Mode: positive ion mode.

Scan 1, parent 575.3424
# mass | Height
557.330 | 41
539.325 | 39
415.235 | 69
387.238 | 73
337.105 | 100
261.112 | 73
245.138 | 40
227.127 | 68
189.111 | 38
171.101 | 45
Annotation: Neutral losses: H2O to 557.330. Tentative composition C29H51O11+. This scan alone may not settle the call. tR 267 s.

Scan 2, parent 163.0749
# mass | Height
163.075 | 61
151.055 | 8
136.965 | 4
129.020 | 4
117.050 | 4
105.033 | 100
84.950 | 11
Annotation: Tentative composition C10H11O2+. tR 268 s.
Ranked candidates for C10H10O2 [M+H]+: Allyl benzoate, C=CCOC(=O)c1ccccc1, p=33%; Benzoylacetone, CC(=O)CC(=O)c1ccccc1, p=3%; none of these, p=64%

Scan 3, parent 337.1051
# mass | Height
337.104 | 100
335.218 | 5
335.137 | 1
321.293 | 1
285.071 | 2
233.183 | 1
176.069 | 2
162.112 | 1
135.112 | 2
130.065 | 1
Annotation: Fragments with one fitting formula: 162.112 C7H16NO3+, 135.112 C5H15N2O2+, 130.065 C9H8N+. Commonly read as 130.065 (indole methylene), though other structures fit. tR 270 s.

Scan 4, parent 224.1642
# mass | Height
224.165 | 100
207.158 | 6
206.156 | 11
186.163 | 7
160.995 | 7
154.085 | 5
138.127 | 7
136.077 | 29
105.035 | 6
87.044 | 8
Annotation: Tentative composition C13H22NO2+. tR 270 s.

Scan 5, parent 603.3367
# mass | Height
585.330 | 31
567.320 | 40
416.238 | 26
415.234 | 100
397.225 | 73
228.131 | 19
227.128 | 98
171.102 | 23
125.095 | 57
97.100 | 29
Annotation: Tentative composition C30H51O12+. Another ion of the same compound would help confirm this. tR 270 s.

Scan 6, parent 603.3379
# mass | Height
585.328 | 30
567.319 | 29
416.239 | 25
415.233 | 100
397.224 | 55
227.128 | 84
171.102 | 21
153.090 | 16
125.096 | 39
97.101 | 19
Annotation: Fragment formulas: 227.128 C12H19O4+, 125.096 C8H13O+. Ion formula C30H51O12+; adduct and structure open. tR 271 s.

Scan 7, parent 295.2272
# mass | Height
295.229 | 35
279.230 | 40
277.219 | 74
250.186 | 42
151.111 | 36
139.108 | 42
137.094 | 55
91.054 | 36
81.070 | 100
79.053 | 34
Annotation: Fragments: 151.111 C10H15O+, 91.054 C7H7+, 81.070 C6H9+, 79.053 C6H7+. Ion formula C18H31O3+; adduct and structure open. tR 272 s.

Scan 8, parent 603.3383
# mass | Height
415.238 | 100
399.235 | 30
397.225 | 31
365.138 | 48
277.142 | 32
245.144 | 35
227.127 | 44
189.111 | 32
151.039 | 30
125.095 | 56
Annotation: Ion formula C30H51O12+; adduct and structure open. This scan alone may not settle the call. tR 273 s.

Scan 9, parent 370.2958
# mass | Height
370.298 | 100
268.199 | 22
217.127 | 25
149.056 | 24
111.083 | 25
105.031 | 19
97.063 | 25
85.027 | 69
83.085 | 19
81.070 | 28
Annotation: Fragments with one fitting formula: 83.085 C6H11+, 81.070 C6H9+. tR 273 s.

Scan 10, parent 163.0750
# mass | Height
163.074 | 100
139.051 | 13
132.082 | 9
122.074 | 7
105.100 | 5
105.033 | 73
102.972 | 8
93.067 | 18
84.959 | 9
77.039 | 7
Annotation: Fragment formulas: 105.033 C7H5O+, 77.039 C6H5+. Tentative composition C10H11O2+. tR 274 s.
Ranked candidates for C10H12O3 [M+H-H2O]+: CC(C)C(=O)c1ccc(O)c(O)c1, p=30%; none of these, p=70%

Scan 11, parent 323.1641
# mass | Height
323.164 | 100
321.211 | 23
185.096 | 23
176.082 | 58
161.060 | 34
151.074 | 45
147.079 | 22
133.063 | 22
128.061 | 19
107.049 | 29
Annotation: Main product ions: 161.060 C10H9O2+, 151.074 C9H11O2+. Tentative composition C21H23O3+. tR 274 s.
Ranked candidates for C21H22O3 [M+H]+: Cc1ccc(C2COc3c(ccc4c3C=CC(C)(C)O4)C2)c(O)c1, p=14%; COc1ccc(C2CCc3ccc4c(c3O2)C=CC(C)(C)O4)cc1, p=4%; none of these, p=82%

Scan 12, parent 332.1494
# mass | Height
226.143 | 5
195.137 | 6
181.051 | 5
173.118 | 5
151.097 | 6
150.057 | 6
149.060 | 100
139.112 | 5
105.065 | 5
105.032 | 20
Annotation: Tentative composition C18H22NO5+. tR 275 s.

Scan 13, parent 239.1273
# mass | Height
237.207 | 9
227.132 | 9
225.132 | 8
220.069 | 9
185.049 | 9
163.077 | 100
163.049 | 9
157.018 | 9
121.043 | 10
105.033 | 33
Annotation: Ion C13H19O4+, likely [M+H]+ of C13H18O4; structure open. tR 277 s.

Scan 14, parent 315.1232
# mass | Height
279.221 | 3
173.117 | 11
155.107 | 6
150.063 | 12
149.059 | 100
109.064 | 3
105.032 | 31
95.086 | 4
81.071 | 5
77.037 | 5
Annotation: [M+H]+ of C18H18O5; best candidate, uncertain: Diethylene glycol dibenzoate, O=C(OCCOCCOC(=O)c1ccccc1)c1ccccc1. This scan alone may not settle the call. tR 277 s.
Ranked candidates for C18H18O5 [M+H]+: Diethylene glycol dibenzoate, O=C(OCCOCCOC(=O)c1ccccc1)c1ccccc1, p=56%; none of these, p=44%

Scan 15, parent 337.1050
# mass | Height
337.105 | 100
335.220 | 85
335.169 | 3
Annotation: Tentative composition C18H18NaO5+. Another ion of the same compound would help confirm this. tR 278 s.

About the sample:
Species: Homo sapiens
Mass spectrometer: maXis
Extract: 90% EtOH
Material: stool
Clinical group: vaginal birth
Treatment: antibiotic use within <6 months
Study: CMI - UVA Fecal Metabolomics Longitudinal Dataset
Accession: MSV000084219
